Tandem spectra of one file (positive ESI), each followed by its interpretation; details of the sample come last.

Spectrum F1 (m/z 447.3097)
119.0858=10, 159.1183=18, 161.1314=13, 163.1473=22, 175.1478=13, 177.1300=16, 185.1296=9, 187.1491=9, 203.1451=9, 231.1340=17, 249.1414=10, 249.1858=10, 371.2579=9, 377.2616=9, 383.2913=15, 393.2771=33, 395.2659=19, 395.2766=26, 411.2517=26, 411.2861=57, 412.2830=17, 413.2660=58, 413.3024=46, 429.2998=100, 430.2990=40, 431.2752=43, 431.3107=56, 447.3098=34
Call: Ion formula probably C27H43O5+. This ion alone may not settle the call. RT 4.2 min.
Peak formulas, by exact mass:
  447.3098 C27H43O5+ precursor
  431.2752 C26H39O5+ (loss of CH4)
  429.2998 C27H41O4+ (loss of H2O)
  413.2660 C26H37O4+ (loss of CH6O)
  411.2861 C27H39O3+ (loss of 2 H2O)
  395.2766 C23H39O5+ (loss of C4H4)
  393.2771 C27H37O2+ (loss of 3 H2O)
  383.2913 C26H39O2+ (loss of CH2O2 + H2O)
  371.2579 C24H35O3+ (loss of C3H8O2)
  249.1858 C16H25O2+
  203.1451 C14H19O+
  187.1491 C14H19+
  175.1478 C13H19+
  159.1183 C12H15+
  119.0858 C9H11+

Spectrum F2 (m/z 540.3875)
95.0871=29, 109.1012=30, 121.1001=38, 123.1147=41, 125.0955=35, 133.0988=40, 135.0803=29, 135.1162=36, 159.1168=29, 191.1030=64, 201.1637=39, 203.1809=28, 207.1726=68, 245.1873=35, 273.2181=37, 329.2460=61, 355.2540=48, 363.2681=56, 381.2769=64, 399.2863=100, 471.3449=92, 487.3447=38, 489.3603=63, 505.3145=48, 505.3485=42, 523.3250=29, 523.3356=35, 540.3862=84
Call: The ion is C30H54NO7+. RT 4.2 min.

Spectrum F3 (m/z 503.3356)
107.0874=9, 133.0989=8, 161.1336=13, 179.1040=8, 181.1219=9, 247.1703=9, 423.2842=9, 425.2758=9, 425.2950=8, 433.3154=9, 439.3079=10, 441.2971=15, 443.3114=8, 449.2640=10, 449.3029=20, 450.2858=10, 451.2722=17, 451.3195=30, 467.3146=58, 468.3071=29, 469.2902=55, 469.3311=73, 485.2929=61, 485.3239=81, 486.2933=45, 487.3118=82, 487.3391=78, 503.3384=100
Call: Ion formula probably C30H47O6+. RT 4.2 min.

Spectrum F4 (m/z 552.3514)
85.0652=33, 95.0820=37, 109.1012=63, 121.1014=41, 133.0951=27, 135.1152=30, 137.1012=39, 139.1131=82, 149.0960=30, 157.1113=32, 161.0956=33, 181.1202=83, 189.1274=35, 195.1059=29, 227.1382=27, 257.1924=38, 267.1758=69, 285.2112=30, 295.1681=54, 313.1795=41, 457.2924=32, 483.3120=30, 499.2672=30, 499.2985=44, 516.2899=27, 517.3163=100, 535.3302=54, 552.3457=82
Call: Ion formula probably C30H50NO8+. This scan alone may not settle the call. RT 4.2 min.
Peak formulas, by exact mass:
  552.3457 C30H50NO8+ precursor
  535.3302 C30H47O8+ (loss of NH3)
  517.3163 C30H45O7+ (loss of H2O + NH3)
  499.2985 C30H43O6+ (loss of 2 H2O + NH3)
  457.2924 C28H41O5+ (loss of C2H9NO3)
  295.1681 C20H23O2+
  267.1758 C19H23O+
  257.1924 C18H25O+
  189.1274 C13H17O+
  181.1202 C11H17O2+
  161.0956 C11H13O+
  149.0960 C10H13O+
  139.1131 C9H15O+
  109.1012 C8H13+
  85.0652 C5H9O+

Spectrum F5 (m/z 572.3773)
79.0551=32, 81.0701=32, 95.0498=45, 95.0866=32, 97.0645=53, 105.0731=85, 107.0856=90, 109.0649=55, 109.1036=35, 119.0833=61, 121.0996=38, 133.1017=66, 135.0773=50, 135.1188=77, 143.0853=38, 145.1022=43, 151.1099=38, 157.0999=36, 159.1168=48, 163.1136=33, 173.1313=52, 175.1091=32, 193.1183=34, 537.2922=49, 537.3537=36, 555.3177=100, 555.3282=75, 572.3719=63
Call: Ion formula probably C30H54NO9+. This scan alone may not settle the call. RT 4.2 min.
Peak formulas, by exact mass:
  572.3719 C30H54NO9+ precursor
  173.1313 C13H17+
  159.1168 C12H15+
  157.0999 C12H13+
  151.1099 C10H15O+
  145.1022 C11H13+
  143.0853 C11H11+
  133.1017 C10H13+
  109.0649 C7H9O+
  107.0856 C8H11+
  97.0645 C6H9O+
  95.0866 C7H11+
  95.0498 C6H7O+
  81.0701 C6H9+
  79.0551 C6H7+

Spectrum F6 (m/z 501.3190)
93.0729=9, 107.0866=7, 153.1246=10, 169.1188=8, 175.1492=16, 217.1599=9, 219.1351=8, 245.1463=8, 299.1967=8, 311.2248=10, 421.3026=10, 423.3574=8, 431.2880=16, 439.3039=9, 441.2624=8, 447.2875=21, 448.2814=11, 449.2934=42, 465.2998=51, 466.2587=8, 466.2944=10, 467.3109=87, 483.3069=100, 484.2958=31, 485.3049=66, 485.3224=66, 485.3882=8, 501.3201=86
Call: Ion formula probably C30H45O6+. This scan alone may not settle the call. RT 4.3 min.

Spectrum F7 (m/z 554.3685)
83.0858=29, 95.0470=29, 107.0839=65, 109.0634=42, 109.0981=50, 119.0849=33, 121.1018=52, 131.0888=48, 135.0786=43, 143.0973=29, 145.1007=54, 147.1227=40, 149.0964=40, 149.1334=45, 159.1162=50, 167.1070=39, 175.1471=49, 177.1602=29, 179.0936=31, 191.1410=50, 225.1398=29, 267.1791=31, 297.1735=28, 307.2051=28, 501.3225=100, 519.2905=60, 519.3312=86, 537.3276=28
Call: The ion is C30H52NO8+. This scan alone may not settle the call. RT 4.3 min.
Peak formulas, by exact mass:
  519.3312 C30H47O7+ (loss of H2O + NH3)
  501.3225 C30H45O6+ (loss of 2 H2O + NH3)
  267.1791 C12H27O6+
  191.1410 C13H19O+
  175.1471 C13H19+
  167.1070 C10H15O2+
  159.1162 C12H15+
  149.0964 C10H13O+
  145.1007 C11H13+
  135.0786 C9H11O+
  119.0849 C9H11+
  109.0634 C7H9O+
  107.0839 C8H11+
  83.0858 C6H11+

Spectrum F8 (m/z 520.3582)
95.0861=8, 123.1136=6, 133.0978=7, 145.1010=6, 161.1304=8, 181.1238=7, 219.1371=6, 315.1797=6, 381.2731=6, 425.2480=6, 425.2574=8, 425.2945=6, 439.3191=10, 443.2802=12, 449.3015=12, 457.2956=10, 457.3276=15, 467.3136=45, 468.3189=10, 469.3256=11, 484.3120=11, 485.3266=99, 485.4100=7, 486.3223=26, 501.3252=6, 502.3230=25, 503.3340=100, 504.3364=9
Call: Ion formula probably C30H50NO6+. This scan alone may not settle the call. RT 4.4 min.
Peak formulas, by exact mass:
  503.3340 C30H47O6+ (loss of NH3)
  486.3223 C29H44NO5+ (loss of CH6O)
  485.3266 C30H45O5+ (loss of H2O + NH3)
  467.3136 C30H43O4+ (loss of 2 H2O + NH3)
  457.3276 C29H45O4+ (loss of CH5NO2)
  457.2956 C28H41O5+ (loss of C2H9NO)
  449.3015 C30H41O3+ (loss of H9NO3)
  443.2802 C27H39O5+ (loss of C3H11NO)
  439.3191 C29H43O3+ (loss of CH7NO3)
  315.1797 C16H27O6+
  219.1371 C14H19O2+
  181.1238 C11H17O2+
  145.1010 C11H13+
  95.0861 C7H11+

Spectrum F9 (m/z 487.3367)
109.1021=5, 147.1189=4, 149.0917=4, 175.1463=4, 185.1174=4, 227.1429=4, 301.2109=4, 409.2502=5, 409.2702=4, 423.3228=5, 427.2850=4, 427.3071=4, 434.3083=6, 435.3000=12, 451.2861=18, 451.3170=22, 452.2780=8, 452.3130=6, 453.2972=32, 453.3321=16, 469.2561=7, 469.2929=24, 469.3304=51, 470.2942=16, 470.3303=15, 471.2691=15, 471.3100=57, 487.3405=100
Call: Ion formula probably C30H47O5+. This scan alone may not settle the call. RT 4.5 min.
Peak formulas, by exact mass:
  487.3405 C30H47O5+ precursor
  471.3100 C29H43O5+ (loss of CH4)
  469.3304 C30H45O4+ (loss of H2O)
  453.2972 C29H41O4+ (loss of CH6O)
  451.3170 C30H43O3+ (loss of 2 H2O)
  427.2850 C27H39O4+ (loss of C3H8O)
  423.3228 C29H43O2+ (loss of CH2O2 + H2O)
  409.2702 C27H37O3+ (loss of C3H10O2)
  227.1429 C16H19O+
  185.1174 C10H17O3+
  175.1463 C13H19+
  109.1021 C8H13+

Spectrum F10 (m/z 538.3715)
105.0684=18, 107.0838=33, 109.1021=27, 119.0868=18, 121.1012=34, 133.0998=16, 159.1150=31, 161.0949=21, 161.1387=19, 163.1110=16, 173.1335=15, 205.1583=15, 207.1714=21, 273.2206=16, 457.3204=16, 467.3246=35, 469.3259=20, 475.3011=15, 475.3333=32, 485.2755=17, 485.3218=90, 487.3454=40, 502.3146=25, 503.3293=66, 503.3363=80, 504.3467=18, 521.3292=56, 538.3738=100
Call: The ion is C30H52NO7+. This scan alone may not settle the call. RT 4.5 min.
Peak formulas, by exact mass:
  538.3738 C30H52NO7+ precursor
  503.3363 C30H47O6+ (loss of H2O + NH3)
  485.3218 C30H45O5+ (loss of 2 H2O + NH3)
  475.3011 C28H43O6+ (loss of C2H9NO)
  457.3204 C25H45O7+ (loss of C5H7N)
  273.2206 C19H29O+
  205.1583 C14H21O+
  173.1335 C13H17+
  163.1110 C11H15O+
  161.0949 C11H13O+
  159.1150 C12H15+
  133.0998 C10H13+
  119.0868 C9H11+
  109.1021 C8H13+
  107.0838 C8H11+
  105.0684 C8H9+

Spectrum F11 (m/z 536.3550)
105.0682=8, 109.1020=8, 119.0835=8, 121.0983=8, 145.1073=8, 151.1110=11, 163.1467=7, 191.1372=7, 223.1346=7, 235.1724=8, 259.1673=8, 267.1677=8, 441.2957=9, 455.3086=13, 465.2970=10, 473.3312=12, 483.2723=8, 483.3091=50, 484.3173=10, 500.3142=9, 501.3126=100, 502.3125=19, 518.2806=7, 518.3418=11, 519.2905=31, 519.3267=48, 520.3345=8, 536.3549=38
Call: C30H50NO7+; most likely C30H46O7 as [M+NH4]+. No structure assigned. This scan alone may not settle the call. RT 4.5 min.
Peak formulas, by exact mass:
  536.3549 C30H50NO7+ precursor
  519.3267 C30H47O7+ (loss of NH3)
  518.3418 C30H48NO6+ (loss of H2O)
  502.3125 C29H44NO6+ (loss of CH6O)
  483.3091 C30H43O5+ (loss of 2 H2O + NH3)
  465.2970 C30H41O4+ (loss of H9NO3)
  441.2957 C28H41O4+ (loss of C2H9NO3)
  259.1673 C17H23O2+
  151.1110 C10H15O+
  119.0835 C9H11+
  109.1020 C8H13+
  105.0682 C8H9+
Candidates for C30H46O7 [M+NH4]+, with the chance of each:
  Cucurbitacin F, CC(C)(O)C=CC(=O)C(C)(O)C1C(O)CC2(C)C3CC=C4C(CC(O)C(O)C4(C)C)C3(C)C(=O)CC12C: 0.09
  CC(C)(C=CCC(C(=O)O)C1C(O)CC2(C)C3=CC(=O)C4C(C)(C)C(O)CCC4(C)C3CCC12C)OO: 0.04
  other: 0.87

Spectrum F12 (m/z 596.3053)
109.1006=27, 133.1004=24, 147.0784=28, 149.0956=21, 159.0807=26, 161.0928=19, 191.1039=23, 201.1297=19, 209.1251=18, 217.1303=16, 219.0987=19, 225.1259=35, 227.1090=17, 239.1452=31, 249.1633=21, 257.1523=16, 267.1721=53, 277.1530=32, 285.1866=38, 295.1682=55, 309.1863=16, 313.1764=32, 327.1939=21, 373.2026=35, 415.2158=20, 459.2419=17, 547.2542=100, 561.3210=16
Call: Ion formula probably C30H46NO11+. RT 4.6 min.
Peak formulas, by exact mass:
  547.2542 C29H39O10+ (loss of CH7NO)
  459.2419 C26H35O7+
  415.2158 C17H35O11+
  327.1939 C21H27O3+
  313.1764 C20H25O3+
  309.1863 C21H25O2+
  295.1682 C20H23O2+
  285.1866 C19H25O2+
  267.1721 C19H23O+
  257.1523 C17H21O2+
  249.1633 C19H21+
  239.1452 C17H19O+
  225.1259 C16H17O+
  219.0987 C13H15O3+
  159.0807 C11H11O+
  149.0956 C10H13O+
  147.0784 C10H11O+
  133.1004 C10H13+
  109.1006 C8H13+

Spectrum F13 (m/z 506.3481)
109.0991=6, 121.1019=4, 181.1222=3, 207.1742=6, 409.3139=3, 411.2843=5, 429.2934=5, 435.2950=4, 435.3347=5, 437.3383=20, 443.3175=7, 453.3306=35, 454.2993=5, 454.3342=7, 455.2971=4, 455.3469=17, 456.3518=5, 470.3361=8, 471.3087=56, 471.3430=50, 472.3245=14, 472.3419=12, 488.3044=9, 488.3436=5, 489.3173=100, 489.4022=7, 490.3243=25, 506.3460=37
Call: Ion formula probably C29H48NO6+. RT 4.6 min.
Peak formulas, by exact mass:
  506.3460 C29H48NO6+ precursor
  489.3173 C29H45O6+ (loss of NH3)
  471.3087 C29H43O5+ (loss of H2O + NH3)
  454.2993 C28H40NO4+ (loss of CH8O2)
  443.3175 C28H43O4+ (loss of CH5NO2)
  411.2843 C27H39O3+ (loss of C2H9NO3)
  207.1742 C14H23O+
  109.0991 C8H13+

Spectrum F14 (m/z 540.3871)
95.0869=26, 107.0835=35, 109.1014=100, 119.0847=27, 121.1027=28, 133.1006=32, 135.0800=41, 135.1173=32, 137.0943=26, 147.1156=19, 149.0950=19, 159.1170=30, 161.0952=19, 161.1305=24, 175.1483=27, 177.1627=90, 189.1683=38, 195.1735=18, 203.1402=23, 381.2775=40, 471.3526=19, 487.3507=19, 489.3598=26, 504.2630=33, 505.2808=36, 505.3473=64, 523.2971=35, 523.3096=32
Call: C30H54NO7+; most likely C30H50O7 as [M+NH4]+. No structure assigned. This scan alone may not settle the call. RT 4.6 min.
Peak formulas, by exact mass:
  505.3473 C30H49O6+ (loss of H2O + NH3)
  203.1402 C14H19O+
  195.1735 C13H23O+
  177.1627 C13H21+
  175.1483 C13H19+
  161.0952 C11H13O+
  159.1170 C12H15+
  149.0950 C10H13O+
  147.1156 C11H15+
  137.0943 C9H13O+
  135.0800 C9H11O+
  133.1006 C10H13+
  119.0847 C9H11+
  109.1014 C8H13+
  107.0835 C8H11+
  95.0869 C7H11+

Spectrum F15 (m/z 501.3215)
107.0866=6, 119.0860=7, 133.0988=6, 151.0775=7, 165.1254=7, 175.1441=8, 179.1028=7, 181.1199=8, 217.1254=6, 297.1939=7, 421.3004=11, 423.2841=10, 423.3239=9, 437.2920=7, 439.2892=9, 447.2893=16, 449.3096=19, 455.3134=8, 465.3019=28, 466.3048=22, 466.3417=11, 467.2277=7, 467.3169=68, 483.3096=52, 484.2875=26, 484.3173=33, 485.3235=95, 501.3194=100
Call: Ion formula probably C30H45O6+. RT 4.7 min.

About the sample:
Source given for the study: eudicotyledons
MS platform: Maxis II q-TOF
Preparation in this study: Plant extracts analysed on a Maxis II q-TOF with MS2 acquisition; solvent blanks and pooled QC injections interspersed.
Title: Various plant parts
